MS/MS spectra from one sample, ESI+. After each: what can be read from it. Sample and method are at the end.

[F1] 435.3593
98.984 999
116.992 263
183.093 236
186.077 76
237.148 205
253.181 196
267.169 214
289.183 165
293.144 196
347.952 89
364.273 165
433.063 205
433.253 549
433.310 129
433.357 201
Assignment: C24H52O4P+; most likely C24H51O4P as [M+H]+. No structure assigned. Eluted at 566 s.

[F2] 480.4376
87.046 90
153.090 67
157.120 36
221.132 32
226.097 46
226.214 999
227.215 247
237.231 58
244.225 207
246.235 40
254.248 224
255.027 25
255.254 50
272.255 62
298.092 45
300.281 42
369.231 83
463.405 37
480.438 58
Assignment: Tentative composition C30H58NO3+. This scan alone may not settle the call. Much of the strong signal is not assigned to this ion. Eluted at 557 s.

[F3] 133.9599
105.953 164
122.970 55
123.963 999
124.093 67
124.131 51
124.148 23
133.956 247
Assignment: Reads as inorganic or metal-containing ion. This scan alone may not settle the call. Confidence 0.61. Eluted at 562 s.

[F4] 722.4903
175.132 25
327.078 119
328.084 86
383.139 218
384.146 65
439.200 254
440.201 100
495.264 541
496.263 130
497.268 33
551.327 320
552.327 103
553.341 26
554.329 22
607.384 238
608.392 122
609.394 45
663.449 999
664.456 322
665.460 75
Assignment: Tentative composition C44H69NO5P+. Confidence 0.58. Eluted at 551 s.
Peaks:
- m/z 383.139 C22H24O4P+
- m/z 439.200 C26H32O4P+
- m/z 495.264 C30H40O4P+
- m/z 496.263 C29H39NO4P+
- m/z 551.327 C34H48O4P+ (loss of C10H21NO)
- m/z 552.327 C33H47NO4P+ (loss of C11H22O)
- m/z 663.449 C42H64O4P+ (loss of C2H5NO)

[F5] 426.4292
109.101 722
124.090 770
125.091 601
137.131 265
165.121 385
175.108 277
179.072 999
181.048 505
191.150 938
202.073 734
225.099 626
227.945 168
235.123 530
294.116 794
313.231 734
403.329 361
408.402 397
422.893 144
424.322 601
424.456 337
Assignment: Tentative composition C27H56NO2+. This scan alone may not settle the call. Much of the strong signal is not assigned to this ion. Eluted at 567 s.

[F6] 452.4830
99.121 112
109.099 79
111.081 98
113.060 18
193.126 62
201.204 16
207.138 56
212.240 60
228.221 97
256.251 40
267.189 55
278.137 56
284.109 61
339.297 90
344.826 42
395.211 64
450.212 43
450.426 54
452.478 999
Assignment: Tentative composition C30H62NO+. This scan alone may not settle the call. Eluted at 555 s.

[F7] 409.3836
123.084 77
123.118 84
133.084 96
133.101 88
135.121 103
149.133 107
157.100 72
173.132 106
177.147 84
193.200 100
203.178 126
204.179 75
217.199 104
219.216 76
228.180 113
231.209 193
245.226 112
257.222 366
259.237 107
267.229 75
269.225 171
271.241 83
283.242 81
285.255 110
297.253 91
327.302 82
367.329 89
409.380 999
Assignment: Tentative composition C30H49+. This scan alone may not settle the call. Eluted at 553 s.

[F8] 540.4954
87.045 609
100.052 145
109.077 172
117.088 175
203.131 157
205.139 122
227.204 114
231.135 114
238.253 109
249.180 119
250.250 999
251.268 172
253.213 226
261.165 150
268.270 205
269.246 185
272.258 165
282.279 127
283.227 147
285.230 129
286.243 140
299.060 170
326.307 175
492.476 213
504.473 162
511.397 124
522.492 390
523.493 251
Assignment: Tentative composition C33H66NO4+. Eluted at 558 s.

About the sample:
Organism or sample type: Homo sapiens
Mass spectrometer: maXis
Preparation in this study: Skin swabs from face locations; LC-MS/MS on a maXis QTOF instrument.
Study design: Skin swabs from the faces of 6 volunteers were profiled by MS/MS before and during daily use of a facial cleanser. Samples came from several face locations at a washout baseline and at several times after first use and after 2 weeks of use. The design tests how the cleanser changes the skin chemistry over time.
Time: day 14, 88 hours after use
Treatment: Colgate facial cleanser
Material: facial skin swab
Title: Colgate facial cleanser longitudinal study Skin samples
